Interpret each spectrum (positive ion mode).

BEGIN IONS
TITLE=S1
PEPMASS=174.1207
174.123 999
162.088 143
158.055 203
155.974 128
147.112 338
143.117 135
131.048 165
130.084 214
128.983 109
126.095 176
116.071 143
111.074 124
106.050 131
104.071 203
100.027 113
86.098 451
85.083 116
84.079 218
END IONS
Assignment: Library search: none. Formula: undetermined. RT = 1.1 min

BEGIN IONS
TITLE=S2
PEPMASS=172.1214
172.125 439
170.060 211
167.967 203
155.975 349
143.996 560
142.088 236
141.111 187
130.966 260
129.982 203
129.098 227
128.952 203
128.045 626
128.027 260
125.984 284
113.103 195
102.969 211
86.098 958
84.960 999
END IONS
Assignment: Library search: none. Formula: undetermined. RT = 1.1 min

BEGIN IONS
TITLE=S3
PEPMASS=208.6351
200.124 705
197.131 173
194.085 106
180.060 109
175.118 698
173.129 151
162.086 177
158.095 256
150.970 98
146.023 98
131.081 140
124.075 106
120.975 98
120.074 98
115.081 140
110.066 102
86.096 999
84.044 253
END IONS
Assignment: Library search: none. Formula: undetermined. RT = 1.3 min

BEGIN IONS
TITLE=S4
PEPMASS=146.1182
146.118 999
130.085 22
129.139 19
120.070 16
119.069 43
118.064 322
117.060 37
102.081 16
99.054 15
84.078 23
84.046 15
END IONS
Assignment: Tentative composition C7H16NO2+. RT = 1.8 min

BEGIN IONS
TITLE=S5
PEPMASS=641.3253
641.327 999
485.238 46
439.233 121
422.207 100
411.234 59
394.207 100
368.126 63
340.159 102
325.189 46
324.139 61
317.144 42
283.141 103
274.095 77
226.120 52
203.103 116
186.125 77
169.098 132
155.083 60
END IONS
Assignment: C27H45N8O10+; most likely C27H44N8O10 as [M+H]+. No structure assigned. Estimated probability 0.90. RT = 1.8 min.
Peak assignments: 169.098 C8H13N2O2+; 186.125 C8H16N3O2+; 226.120 C10H16N3O3+; 274.095 C12H12N5O3+; 641.327 C27H45N8O10+ (precursor)

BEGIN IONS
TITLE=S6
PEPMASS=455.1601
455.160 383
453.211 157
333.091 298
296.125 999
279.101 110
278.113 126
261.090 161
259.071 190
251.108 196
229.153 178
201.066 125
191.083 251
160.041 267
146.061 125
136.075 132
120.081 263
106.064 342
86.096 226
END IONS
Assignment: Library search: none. Formula: undetermined. Low-mass fragments fit 120.081 C8H10N+, 86.096 C5H12N+. Commonly read as 120.081 (phenylalanine immonium), 86.096 (leucine or isoleucine immonium), though other structures fit. RT = 2.1 min

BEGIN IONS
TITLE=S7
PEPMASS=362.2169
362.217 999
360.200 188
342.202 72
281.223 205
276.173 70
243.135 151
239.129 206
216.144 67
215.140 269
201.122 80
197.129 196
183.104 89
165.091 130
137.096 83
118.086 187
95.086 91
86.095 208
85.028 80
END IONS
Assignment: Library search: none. Formula: undetermined. Low-mass fragments fit 118.086 C5H12NO2+, 95.086 C7H11+, 86.095 C5H12N+. Commonly read as 86.095 (leucine or isoleucine immonium), though other structures fit. RT = 2.2 min

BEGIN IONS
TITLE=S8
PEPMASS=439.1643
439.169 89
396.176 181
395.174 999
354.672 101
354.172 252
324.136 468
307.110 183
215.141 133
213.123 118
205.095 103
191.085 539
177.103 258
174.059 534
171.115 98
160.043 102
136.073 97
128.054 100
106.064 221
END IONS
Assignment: C19H27N4O6S+; most likely C19H26N4O6S as [M+H]+. No structure assigned. Estimated probability 0.86. RT = 2.2 min.
Peak assignments: 106.064 C7H8N+; 128.054 C6H10NS+; 160.043 C6H10NO2S+; 174.059 C7H12NO2S+; 177.103 C10H13N2O+; 213.123 C10H17N2O3+; 215.141 C10H19N2O3+; 395.174 C18H27N4O4S+ (loss of CO2); 439.169 C19H27N4O6S+ (precursor)

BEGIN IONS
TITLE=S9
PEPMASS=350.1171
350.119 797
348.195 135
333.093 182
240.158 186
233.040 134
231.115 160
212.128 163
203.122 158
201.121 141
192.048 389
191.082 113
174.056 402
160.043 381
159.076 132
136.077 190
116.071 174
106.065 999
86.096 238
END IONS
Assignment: Tentatively Ampicillin, CC1(C)SC2C(NC(=O)C(N)c3ccccc3)C(=O)N2C1C(=O)O or a related isomer (C16H19N3O4S, [M+H]+). Estimated probability 0.57. RT = 2.2 min.
Ranked candidates for C16H19N3O4S [M+H]+: Ampicillin, CC1(C)SC2C(NC(=O)C(N)c3ccccc3)C(=O)N2C1C(=O)O: 0.42; CC1(C)SC(=O)C(NC(=O)C(N)c2ccccc2)=CNC1C(=O)O: 0.08; CC1(C)SC(C2NC(=O)C(c3ccccc3)NC2=O)NC1C(=O)O: 0.04; something else: 0.46
Peak assignments: 86.096 C5H12N+; 106.065 C7H8N+; 116.071 C5H10NO2+; 136.077 C8H10NO+; 159.076 C6H11N2O3+ (loss of C10H9NOS); 160.043 C6H10NO2S+ (loss of C10H10N2O2); 174.056 C10H8NO2+ (loss of C6H12N2O2S); 191.082 C10H11N2O2+ (loss of C6H9NO2S); 192.048 C10H10NOS+ (loss of C6H10N2O3); 233.040 C11H9N2O2S+ (loss of C5H11NO2); 333.093 C16H17N2O4S+ (loss of NH3); 350.119 C16H20N3O4S+ (precursor)

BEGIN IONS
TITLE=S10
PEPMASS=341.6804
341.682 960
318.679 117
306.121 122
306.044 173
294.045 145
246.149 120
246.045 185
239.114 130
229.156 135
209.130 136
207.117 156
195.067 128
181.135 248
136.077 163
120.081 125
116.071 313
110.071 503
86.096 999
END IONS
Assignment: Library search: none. Formula: undetermined. Low-mass fragments fit 120.081 C8H10N+, 116.071 C5H10NO2+, 86.096 C5H12N+. Commonly read as 86.096 (leucine or isoleucine immonium), though other structures fit. RT = 2.3 min

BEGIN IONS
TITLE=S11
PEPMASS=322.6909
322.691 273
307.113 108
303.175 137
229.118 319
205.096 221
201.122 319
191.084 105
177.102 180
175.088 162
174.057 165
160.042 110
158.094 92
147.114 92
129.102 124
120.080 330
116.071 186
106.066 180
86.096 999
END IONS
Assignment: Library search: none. Formula: undetermined. Low-mass fragments fit 116.071 C5H10NO2+, 106.066 C7H8N+, 86.096 C5H12N+. Commonly read as 86.096 (leucine or isoleucine immonium), though other structures fit. RT = 2.4 min

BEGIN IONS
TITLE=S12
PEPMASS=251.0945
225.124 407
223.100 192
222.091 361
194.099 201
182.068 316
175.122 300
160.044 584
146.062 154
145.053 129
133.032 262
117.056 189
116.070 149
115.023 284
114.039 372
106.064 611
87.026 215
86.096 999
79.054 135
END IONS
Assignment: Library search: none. Formula candidates: C12H16N2O2P+ (61% of fragment height). Precursor loses CO to 223.100. Low-mass fragments fit 86.096 C5H12N+, 79.054 C6H7+. Commonly read as 86.096 (leucine or isoleucine immonium), though other structures fit. RT = 2.5 min

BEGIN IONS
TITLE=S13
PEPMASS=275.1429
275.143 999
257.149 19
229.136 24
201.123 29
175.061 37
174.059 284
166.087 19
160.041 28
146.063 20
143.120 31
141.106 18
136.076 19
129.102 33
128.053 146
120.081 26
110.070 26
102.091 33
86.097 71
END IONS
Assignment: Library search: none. Formula candidates: C12H23N2O3S+ (67% of fragment height). Low-mass fragments fit 86.097 C5H12N+. Commonly read as 86.097 (leucine or isoleucine immonium), though other structures fit. RT = 2.6 min

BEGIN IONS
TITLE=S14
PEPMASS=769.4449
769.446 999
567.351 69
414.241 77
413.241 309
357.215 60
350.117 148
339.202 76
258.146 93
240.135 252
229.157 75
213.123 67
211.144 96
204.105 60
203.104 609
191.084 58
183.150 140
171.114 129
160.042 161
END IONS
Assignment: Tentative composition C35H61N8O11+. Estimated probability 0.69. RT = 2.8 min.
Peak assignments: 171.114 C8H15N2O2+; 183.150 C10H19N2O+; 211.144 C11H19N2O2+; 213.123 C10H17N2O3+; 240.135 C11H18N3O3+; 769.446 C35H61N8O11+ (precursor)

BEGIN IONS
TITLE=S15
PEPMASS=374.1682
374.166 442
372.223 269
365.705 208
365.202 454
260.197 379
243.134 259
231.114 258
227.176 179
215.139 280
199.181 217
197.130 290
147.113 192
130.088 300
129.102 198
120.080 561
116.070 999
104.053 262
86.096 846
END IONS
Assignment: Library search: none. Formula: undetermined. Low-mass fragments fit 116.070 C5H10NO2+, 86.096 C5H12N+. Commonly read as 86.096 (leucine or isoleucine immonium), though other structures fit. RT = 3.0 min

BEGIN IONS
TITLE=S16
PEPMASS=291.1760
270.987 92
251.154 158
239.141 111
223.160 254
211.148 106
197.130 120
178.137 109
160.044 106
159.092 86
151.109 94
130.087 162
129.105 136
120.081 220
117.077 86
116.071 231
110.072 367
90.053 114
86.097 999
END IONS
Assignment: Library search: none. Formula: undetermined. Low-mass fragments fit 116.071 C5H10NO2+, 86.097 C5H12N+. Commonly read as 86.097 (leucine or isoleucine immonium), though other structures fit. RT = 3.0 min

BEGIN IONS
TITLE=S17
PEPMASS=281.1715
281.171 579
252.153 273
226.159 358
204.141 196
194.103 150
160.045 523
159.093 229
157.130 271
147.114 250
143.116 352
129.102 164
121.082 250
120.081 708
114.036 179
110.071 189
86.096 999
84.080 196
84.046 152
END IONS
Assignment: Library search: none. Formula: undetermined. Low-mass fragments fit 86.096 C5H12N+, 84.080 C5H10N+. Commonly read as 86.096 (leucine or isoleucine immonium), 84.080 (lysine or pipecolate immonium), though other structures fit. RT = 3.0 min

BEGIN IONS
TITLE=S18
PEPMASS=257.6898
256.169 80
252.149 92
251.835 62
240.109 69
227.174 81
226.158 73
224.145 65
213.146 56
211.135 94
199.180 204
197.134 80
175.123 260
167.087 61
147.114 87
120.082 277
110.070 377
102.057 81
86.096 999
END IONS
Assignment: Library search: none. Formula: undetermined. RT = 3.0 min

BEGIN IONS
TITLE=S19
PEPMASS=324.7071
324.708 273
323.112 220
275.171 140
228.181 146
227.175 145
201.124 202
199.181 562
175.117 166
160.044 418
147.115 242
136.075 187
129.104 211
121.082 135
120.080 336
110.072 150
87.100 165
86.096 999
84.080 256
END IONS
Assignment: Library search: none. Formula: undetermined. Low-mass fragments fit 86.096 C5H12N+, 84.080 C5H10N+. Commonly read as 86.096 (leucine or isoleucine immonium), 84.080 (lysine or pipecolate immonium), though other structures fit. RT = 3.0 min

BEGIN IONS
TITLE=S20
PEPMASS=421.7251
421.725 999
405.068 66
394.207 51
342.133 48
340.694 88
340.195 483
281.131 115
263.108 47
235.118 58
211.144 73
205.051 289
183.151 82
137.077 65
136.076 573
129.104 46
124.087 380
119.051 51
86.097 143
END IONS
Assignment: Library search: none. Formula: undetermined. Low-mass fragments fit 86.097 C5H12N+. Commonly read as 86.097 (leucine or isoleucine immonium), though other structures fit. RT = 3.1 min

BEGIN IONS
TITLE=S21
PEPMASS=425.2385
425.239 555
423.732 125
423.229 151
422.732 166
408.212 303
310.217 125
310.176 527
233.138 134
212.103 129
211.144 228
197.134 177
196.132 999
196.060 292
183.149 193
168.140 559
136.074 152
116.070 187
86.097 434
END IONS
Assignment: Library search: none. Formula candidates: C20H33N4O6+ (88% of fragment height). Precursor loses NH3 to 408.212. Low-mass fragments fit 168.140 C10H18NO+, 116.070 C5H10NO2+, 86.097 C5H12N+. Commonly read as 86.097 (leucine or isoleucine immonium), though other structures fit. RT = 3.2 min

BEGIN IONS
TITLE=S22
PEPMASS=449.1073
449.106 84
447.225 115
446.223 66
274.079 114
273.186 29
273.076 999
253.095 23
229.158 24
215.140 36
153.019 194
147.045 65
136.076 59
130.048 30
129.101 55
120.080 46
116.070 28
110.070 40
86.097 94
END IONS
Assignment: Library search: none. Formula: undetermined. Precursor loses C6H8O6 to 273.076. Low-mass fragments fit 86.097 C5H12N+. RT = 3.2 min

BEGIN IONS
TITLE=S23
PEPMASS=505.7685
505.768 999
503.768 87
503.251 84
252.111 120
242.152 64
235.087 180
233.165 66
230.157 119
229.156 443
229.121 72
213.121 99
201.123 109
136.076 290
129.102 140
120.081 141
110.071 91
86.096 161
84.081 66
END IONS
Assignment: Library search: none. Formula: undetermined. Low-mass fragments fit 120.081 C8H10N+, 86.096 C5H12N+, 84.081 C5H10N+. Commonly read as 120.081 (phenylalanine immonium), 86.096 (leucine or isoleucine immonium), though other structures fit. RT = 3.2 min

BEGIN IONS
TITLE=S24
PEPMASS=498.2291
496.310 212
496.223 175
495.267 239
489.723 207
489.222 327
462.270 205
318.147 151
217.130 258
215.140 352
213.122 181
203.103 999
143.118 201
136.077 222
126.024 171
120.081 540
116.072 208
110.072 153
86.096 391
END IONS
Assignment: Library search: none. Formula: undetermined. Low-mass fragments fit 136.077 C8H10NO+, 120.081 C8H10N+, 86.096 C5H12N+. Commonly read as 136.077 (tyrosine immonium), 120.081 (phenylalanine immonium), 86.096 (leucine or isoleucine immonium), though other structures fit. RT = 3.2 min

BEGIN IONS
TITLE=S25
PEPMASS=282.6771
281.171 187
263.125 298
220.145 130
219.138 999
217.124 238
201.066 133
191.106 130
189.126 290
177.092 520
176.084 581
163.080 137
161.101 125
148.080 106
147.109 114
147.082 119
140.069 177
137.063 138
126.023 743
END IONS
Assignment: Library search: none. Formula: undetermined. RT = 3.3 min

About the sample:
Source: Mus musculus
MS platform: maXis
Strain: C57Bl/6
Antibiotics: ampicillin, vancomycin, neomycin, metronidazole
Time: 11 months
Method: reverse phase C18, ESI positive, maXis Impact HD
Treatment: high-fat diet
Health: NASH, obesity, HCC, no IgA, ABX
Material: feces
Genotype: Iga knockout
Extract: ethanol-water (9:1)
Dataset: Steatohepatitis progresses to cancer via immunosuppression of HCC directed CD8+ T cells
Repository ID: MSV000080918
